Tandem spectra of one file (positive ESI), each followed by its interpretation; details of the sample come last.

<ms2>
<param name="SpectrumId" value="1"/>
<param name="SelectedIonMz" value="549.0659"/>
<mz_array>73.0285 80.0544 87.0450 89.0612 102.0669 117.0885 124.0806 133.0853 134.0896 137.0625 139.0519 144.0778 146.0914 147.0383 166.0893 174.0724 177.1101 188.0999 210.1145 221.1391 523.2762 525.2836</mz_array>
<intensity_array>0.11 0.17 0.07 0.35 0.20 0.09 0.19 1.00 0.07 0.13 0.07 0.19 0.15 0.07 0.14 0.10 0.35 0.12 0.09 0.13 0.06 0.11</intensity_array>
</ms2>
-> By mass alone: 89.0612 C4H9O2+, 87.0450 C4H7O2+, 73.0285 C3H5O2+. Commonly read as 89.0612 (polyethylene glycol unit), though other structures fit. No formula scored well. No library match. Observed at 4.5 min.

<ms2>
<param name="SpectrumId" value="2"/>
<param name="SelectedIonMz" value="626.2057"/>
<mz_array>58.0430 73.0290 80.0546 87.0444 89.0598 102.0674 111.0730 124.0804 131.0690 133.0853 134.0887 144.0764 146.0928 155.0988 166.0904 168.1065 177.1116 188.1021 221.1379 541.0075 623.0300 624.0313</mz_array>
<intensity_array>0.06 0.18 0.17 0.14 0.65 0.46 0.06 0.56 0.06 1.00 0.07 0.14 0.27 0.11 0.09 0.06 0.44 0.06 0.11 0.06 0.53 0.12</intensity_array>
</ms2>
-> By mass alone: 89.0598 C4H9O2+, 87.0444 C4H7O2+, 73.0290 C3H5O2+. Commonly read as 89.0598 (polyethylene glycol unit), though other structures fit. No formula scored well. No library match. Observed at 4.9 min.

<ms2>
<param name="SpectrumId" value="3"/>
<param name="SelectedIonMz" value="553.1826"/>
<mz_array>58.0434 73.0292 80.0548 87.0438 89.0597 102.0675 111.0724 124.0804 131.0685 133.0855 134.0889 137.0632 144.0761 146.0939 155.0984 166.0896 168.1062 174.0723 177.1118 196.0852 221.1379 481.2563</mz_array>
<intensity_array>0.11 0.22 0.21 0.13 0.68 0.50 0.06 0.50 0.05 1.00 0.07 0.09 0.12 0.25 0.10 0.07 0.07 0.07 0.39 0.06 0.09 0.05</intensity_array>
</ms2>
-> By mass alone: 89.0597 C4H9O2+, 87.0438 C4H7O2+, 73.0292 C3H5O2+. Commonly read as 89.0597 (polyethylene glycol unit), though other structures fit. No formula scored well. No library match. Observed at 4.9 min.

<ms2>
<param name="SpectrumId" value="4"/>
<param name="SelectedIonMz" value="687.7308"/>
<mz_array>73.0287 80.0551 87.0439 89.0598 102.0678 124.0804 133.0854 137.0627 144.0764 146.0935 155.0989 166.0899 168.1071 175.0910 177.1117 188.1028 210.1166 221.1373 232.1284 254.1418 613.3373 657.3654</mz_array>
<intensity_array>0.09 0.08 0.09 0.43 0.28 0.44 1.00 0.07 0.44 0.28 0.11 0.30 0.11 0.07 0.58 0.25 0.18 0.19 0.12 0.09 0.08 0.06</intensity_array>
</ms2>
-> By mass alone: 89.0598 C4H9O2+, 87.0439 C4H7O2+, 73.0287 C3H5O2+. Commonly read as 89.0598 (polyethylene glycol unit), though other structures fit. No formula scored well. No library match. Observed at 4.9 min.

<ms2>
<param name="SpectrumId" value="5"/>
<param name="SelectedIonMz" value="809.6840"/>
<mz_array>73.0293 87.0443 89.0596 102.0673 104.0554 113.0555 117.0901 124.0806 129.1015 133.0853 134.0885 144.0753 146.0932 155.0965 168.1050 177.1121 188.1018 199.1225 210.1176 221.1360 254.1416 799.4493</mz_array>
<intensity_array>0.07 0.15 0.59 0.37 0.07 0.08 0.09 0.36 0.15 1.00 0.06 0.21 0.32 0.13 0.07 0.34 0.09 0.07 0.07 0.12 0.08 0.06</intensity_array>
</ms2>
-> By mass alone: 89.0596 C4H9O2+, 87.0443 C4H7O2+, 73.0293 C3H5O2+. Commonly read as 89.0596 (polyethylene glycol unit), though other structures fit. No formula scored well. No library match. Observed at 4.9 min.

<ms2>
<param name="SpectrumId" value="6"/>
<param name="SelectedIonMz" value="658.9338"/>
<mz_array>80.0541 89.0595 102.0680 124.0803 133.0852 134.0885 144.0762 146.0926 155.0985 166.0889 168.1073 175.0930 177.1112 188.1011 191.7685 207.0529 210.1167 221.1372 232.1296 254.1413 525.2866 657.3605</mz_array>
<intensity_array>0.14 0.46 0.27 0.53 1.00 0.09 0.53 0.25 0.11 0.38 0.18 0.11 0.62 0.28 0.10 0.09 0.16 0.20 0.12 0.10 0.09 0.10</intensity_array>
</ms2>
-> By mass alone: 89.0595 C4H9O2+. Commonly read as 89.0595 (polyethylene glycol unit), though other structures fit. No formula scored well. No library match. Observed at 5.0 min.

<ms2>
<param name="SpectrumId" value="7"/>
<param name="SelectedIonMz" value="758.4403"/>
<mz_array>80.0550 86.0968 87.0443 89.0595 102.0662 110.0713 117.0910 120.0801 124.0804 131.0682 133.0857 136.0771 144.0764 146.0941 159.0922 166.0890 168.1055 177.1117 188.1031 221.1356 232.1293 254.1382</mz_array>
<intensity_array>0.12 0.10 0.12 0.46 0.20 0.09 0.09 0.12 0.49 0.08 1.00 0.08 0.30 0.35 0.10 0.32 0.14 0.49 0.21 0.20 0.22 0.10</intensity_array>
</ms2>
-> By mass alone: 89.0595 C4H9O2+, 87.0443 C4H7O2+, 86.0968 C5H12N+. Commonly read as 89.0595 (polyethylene glycol unit), though other structures fit. No formula scored well. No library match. Observed at 5.0 min.

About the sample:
Species: Homo sapiens
Acquired on: impact
Clinical group: inflammatory bowel disease
Material: intestinal biopsy
